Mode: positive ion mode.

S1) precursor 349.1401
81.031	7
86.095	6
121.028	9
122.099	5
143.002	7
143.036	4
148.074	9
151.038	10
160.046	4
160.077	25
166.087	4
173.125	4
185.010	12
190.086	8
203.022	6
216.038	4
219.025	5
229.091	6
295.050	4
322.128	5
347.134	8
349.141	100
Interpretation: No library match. Formula: undetermined. Neutral losses: HCN to 322.128. Low-mass fragments fit 166.087 C9H12NO2+. Retention time: 0.5 min.

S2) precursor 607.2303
81.034	4	C5H5O+
177.059	4
188.078	3
215.096	3
227.060	2
244.175	6
260.099	4
281.077	10	C15H14NaO4+
282.076	3
289.090	11
301.856	3
329.162	3
345.240	8
346.247	6
349.075	3
349.142	100	C22H21O4+
350.145	20
351.139	5	C25H19O2+
353.048	4
371.112	3
377.108	3
379.069	3
Interpretation: Likely formula C35H36O8 ([M+Na]+, ion C35H36NaO8+). This scan alone may not settle the call. Confidence 0.78. Retention time: 0.7 min.

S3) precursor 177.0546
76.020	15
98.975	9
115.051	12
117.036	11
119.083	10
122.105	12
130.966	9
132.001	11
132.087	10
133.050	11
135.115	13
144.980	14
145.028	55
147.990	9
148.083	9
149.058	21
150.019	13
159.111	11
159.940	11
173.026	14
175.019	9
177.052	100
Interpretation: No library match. Formula: undetermined. Neutral losses: CO to 149.058, CH4O to 145.028. Retention time: 0.8 min.

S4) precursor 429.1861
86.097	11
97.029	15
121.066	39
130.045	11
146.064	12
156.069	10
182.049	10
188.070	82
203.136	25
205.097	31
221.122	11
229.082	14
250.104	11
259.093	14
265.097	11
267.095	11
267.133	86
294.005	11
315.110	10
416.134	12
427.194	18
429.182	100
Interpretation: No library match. Formula: undetermined. Neutral losses: C6H10O5 to 267.133. Low-mass fragments fit 86.097 C5H12N+. Retention time: 1.0 min.

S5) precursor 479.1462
120.046	3
127.037	2
220.115	2
251.068	100	C14H12NaO3+
252.070	16
253.087	2
259.096	3
269.076	23
Interpretation: Ion formula probably C28H24NaO6+. This scan alone may not settle the call. Confidence 0.90. Retention time: 1.0 min.

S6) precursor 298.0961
77.039	3
97.027	4
105.033	58	C7H5O+ (C4H11N5O2S lost)
106.039	6
119.032	3
136.062	100	C5H6N5+ protonated adenine
137.064	3
163.041	5
175.040	6
279.053	3
298.093	10
Interpretation: [M+H]+ of C11H15N5O3S, probably 5'-methylthioadenosine, CSCC1OC(n2cnc3c(N)ncnc32)C(O)C1O. Confidence 0.78. Retention time: 1.3 min.
Ranked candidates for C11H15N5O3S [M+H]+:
5'-methylthioadenosine, CSCC1OC(n2cnc3c(N)ncnc32)C(O)C1O 78%
none of these 22%

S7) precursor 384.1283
117.033	3
145.027	19	C9H5O2+
146.031	2
149.059	2
177.054	77	C10H9O3+
178.057	4
202.087	5	C12H12NO2+ (C5H10O7 lost)
207.052	52	C10H9NO4+•
208.055	9
220.097	5	C12H14NO3+ (C5H8O6 lost)
222.076	100	C11H12NO4+ (C6H10O5 lost)
223.079	11
224.080	3
382.168	4
384.129	78	precursor
Interpretation: Likely formula C17H21NO9 ([M+H]+, ion C17H22NO9+). Confidence 0.83. Retention time: 1.4 min.

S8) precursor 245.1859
86.096	100	C5H12N+ (C7H13NO3 lost)
87.098	4
131.047	21
132.104	8
159.055	3
161.058	3
186.104	4
187.044	9
188.072	4
189.054	46
190.061	10
199.183	5
203.067	4
210.071	4
219.069	9
225.056	4
227.110	4
227.165	4
228.075	4
229.087	16
230.092	5
245.188	35	precursor
Interpretation: Likely formula C12H24N2O3 ([M+H]+, ion C12H25N2O3+). Likely class: Carboxylic acids and derivatives. Confidence 0.82. Retention time: 1.6 min.
Ranked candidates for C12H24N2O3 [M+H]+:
H-Leu-Ile-OH, CCC(C)C(NC(=O)C(N)CC(C)C)C(=O)O 6%
Leucylleucine, CC(C)CC(N)C(=O)NC(CC(C)C)C(=O)O 6%
none of these 88%

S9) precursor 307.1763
114.103	9	C5H12N3+ (C10H11NO3 lost)
117.032	6
131.129	4	C5H15N4+ (C10H8O3 lost)
145.028	27	C9H5O2+ (C6H18N4O lost)
149.060	3
177.054	88	C10H9O3+ (C5H14N4 lost)
178.058	10
188.071	8	C11H10NO2+ (C4H13N3O lost)
214.051	3
216.066	9
218.082	24	C12H12NO3+ (C3H11N3 lost)
219.083	6
232.096	4	C13H14NO3+ (C2H9N3 lost)
246.114	37
247.119	6
247.139	4
248.129	5	C14H18NO3+ (CH5N3 lost)
288.054	3
288.123	16
289.124	5
290.153	4
307.177	100	precursor
Interpretation: Likely Feruloyl agmatine, COc1cc(C=CC(=O)NCCCCNC(=N)N)ccc1O or a close isomer (C15H22N4O3, [M+H]+). Confidence 0.81. Retention time: 1.7 min.
Ranked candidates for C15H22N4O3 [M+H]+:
Feruloyl agmatine, COc1cc(C=CC(=O)NCCCCNC(=N)N)ccc1O 13%
none of these 87%

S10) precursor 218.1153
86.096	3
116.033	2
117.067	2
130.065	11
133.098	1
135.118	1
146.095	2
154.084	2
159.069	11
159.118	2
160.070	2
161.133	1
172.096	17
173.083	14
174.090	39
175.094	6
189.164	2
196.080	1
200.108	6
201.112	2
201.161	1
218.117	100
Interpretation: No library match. Formula: undetermined. Low-mass fragments fit 86.096 C5H12N+. Retention time: 1.7 min.

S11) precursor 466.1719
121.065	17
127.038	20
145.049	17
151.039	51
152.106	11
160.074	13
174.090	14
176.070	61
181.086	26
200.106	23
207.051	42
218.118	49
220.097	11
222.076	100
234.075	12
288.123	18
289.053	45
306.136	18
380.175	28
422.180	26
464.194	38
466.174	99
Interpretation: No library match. Formula: undetermined. Neutral losses: CO2 to 422.180. Low-mass fragments fit 121.065 C8H9O+. Retention time: 1.8 min.

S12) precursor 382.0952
163.040	2
185.097	3
191.034	6	C10H7O4+ (C7H13NO3S lost)
192.037	5
201.165	3
203.033	5	C11H7O4+ (C6H13NO3S lost)
217.085	2
218.135	2
219.065	100	C12H11O4+ (C5H9NO3S lost)
220.070	9
261.076	43	C14H13O5+ (C3H7NO2S lost)
262.079	5
263.082	3
313.145	6
314.147	2
382.094	16	precursor
Interpretation: Ion formula probably C17H20NO7S+. Confidence 0.78. Retention time: 1.8 min.

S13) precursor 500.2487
172.075	14	C11H10NO+
181.087	7
184.111	10	C13H14N+
193.050	100	C10H9O4+
194.053	9
212.107	26	C14H14NO+
214.122	27	C14H16NO+
230.118	8
232.134	10
244.133	17	C15H18NO2+
254.156	6
256.170	8	C17H22NO+
262.145	12
266.154	7	C18H20NO+
284.165	15
302.175	30	C18H24NO3+ (C6H14O7 lost)
303.180	8
320.185	26	C18H26NO4+ (C6H12O6 lost)
355.103	32	C16H19O9+ (C8H19NO lost)
464.228	14	C24H34NO8+ (2 H2O lost)
482.240	18
483.243	7
Interpretation: Ion formula probably C24H38NO10+. Confidence 0.63. Retention time: 1.8 min.

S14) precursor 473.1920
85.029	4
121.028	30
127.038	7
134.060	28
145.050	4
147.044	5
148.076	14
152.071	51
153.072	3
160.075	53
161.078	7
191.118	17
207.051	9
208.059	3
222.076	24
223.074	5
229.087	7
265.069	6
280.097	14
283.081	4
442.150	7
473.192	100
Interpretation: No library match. Formula: undetermined. Neutral losses: CH5N to 442.150. Low-mass fragments fit 152.071 C8H10NO2+, 85.029 C4H5O2+. Retention time: 1.9 min.

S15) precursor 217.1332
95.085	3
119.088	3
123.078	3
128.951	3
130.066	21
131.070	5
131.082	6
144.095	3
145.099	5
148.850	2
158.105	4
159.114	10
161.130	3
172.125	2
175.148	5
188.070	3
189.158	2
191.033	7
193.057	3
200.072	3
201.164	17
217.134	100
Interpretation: Ion formula probably C13H17N2O+. Retention time: 1.9 min.

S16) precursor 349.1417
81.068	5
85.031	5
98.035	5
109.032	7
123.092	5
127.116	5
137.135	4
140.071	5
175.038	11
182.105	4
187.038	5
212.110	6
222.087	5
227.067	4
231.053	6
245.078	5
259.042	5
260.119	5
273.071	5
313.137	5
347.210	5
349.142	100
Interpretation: Ion formula C20H22NaO4+; adduct and structure open. Another ion of the same compound would help confirm this. Retention time: 2.0 min.

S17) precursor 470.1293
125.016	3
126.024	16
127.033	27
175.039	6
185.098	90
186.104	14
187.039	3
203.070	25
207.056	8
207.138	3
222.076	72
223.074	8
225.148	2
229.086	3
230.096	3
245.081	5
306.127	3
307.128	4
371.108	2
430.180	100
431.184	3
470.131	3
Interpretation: Ion formula probably C20H24NO12+. This scan alone may not settle the call. Much of the strong signal is not assigned to this ion. Retention time: 2.1 min.

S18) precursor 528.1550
127.034	3
175.038	19	C10H7O3+
185.099	3
187.038	5	C11H7O3+
203.070	22	C12H11O3+
204.073	3
207.054	4
217.083	4
222.077	20	C11H12NO4+
227.069	5	C14H11O3+
229.086	6	C14H13O3+
245.080	100	C14H13O4+
246.085	17
247.092	4
249.110	7	C14H17O4+
273.074	3
287.092	3
366.100	25	C17H20NO6S+ (C6H10O5 lost)
367.106	3
407.134	10	C20H23O9+ (C3H7NO2S lost)
430.179	4
528.155	32	precursor
Interpretation: Likely formula C23H29NO11S ([M+H]+, ion C23H30NO11S+). This scan alone may not settle the call. Confidence 0.71. Retention time: 2.1 min.
Ranked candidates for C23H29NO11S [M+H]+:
CC1(C)Oc2ccc3ccc(=O)oc3c2C(SCC(N)C(=O)O)C1OC1OC(CO)C(O)C(O)C1O (in silico) 12%
none of these 88%

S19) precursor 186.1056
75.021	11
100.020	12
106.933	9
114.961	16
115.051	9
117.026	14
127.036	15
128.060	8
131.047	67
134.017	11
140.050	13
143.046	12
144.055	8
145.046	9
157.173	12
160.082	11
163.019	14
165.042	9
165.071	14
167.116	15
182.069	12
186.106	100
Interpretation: Ion formula C8H16N3S+; adduct and structure open. Possibly formed in the source. Much of the strong signal is not assigned to this ion. Retention time: 2.1 min.

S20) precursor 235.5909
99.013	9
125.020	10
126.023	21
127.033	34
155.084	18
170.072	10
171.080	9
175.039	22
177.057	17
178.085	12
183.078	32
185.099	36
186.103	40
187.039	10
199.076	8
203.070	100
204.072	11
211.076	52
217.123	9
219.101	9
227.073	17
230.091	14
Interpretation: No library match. Formula: undetermined. Retention time: 2.2 min.

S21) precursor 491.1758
85.028	9	C4H5O2+
129.054	7	C6H9O3+
137.059	4
147.066	5
165.055	15	C9H9O3+
183.065	100	C9H11O4+
184.069	11
329.124	3
345.118	22	C15H21O9+ (C6H10O4 lost)
346.120	4
Interpretation: Tentatively COc1cc(OC2OC(COC3OC(C)C(O)C(O)C3O)C(O)C(O)C2O)cc(O)c1C(C)=O or a related isomer (C21H30O13, [M+H]+). Confidence 0.52. Retention time: 2.2 min.
Ranked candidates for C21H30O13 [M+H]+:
COc1cc(O)c(C(C)=O)c(OC2OC(COC3OC(C)C(O)C(O)C3O)C(O)C(O)C2O)c1 6%
COc1cc(OC2OC(COC3OC(C)C(O)C(O)C3O)C(O)C(O)C2O)cc(O)c1C(C)=O 5%
none of these 89%

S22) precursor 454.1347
187.111	2
191.057	28	C10H9NO3+•
192.060	3
205.123	2
206.081	100	C11H12NO3+
207.084	10
227.033	6	C13H7O4+
229.086	6	C14H13O3+
274.109	2
Interpretation: Ion formula probably C20H24NO11+. Confidence 0.81. Retention time: 2.2 min.

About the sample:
Organism: Citrus sinensis
Mass spectrometer: maXis 4G
Preparation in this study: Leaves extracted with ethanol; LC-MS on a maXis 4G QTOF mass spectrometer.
Method: maXis 4G LC-MS
Material: leaf
Extract: ethanol
Dataset: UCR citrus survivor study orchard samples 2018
